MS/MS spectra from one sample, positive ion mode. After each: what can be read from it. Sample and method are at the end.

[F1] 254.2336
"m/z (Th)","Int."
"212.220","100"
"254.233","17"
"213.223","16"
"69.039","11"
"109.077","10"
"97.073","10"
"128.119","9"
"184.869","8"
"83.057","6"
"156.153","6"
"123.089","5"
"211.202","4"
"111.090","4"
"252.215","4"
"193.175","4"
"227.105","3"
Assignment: Losses from the precursor: C2H2O to 212.220. Fragments with one fitting formula: 109.077 C6H9N2+. Retention 730 s.

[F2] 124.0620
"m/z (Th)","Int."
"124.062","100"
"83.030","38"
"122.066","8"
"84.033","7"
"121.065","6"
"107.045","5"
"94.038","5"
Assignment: Ion formula probably C4H6N5+. Possibly formed in the source. Retention 731 s.

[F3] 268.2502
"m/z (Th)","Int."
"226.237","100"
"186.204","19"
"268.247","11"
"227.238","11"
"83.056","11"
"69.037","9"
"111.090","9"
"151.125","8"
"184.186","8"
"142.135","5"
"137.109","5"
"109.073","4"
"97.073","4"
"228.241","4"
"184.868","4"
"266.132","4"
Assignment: Losses from the precursor: C2H2O to 226.237. Fragments with one fitting formula: 137.109 C8H13N2+. Retention 735 s.

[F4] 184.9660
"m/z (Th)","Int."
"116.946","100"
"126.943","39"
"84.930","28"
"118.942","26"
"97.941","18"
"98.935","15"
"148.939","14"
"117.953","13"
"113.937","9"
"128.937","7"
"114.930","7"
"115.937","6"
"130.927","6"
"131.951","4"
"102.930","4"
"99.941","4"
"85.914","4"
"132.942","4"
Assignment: Reads as inorganic or metal-containing ion. (p = 0.80). Retention 741 s.

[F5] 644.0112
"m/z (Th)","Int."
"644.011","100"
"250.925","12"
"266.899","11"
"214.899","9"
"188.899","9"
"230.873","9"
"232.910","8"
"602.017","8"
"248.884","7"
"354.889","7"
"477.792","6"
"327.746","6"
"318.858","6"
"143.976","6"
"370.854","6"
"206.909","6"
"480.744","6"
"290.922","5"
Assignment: Reads as inorganic or metal-containing ion. A better scan would help confirm this. (p = 0.78). Retention 745 s.

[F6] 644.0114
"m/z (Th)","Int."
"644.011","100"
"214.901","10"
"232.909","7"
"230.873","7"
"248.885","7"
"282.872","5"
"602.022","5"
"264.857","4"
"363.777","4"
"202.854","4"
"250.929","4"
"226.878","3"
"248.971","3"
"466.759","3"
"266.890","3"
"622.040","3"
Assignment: Reads as inorganic or metal-containing ion. A better scan would help confirm this. (p = 0.78). Retention 748 s.

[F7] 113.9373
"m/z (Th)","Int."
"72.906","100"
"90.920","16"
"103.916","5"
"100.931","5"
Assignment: Reads as inorganic or metal-containing ion. (p = 0.80). Retention 748 s.

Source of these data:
Organism: Cyanobacteria
MS platform: maXis
Method: C18 reversed phase, ESI, maXis Q-TOF
Project: Cyanobacteria extracts and fractions - LC-MSMS
Tags: Cyanobacteria
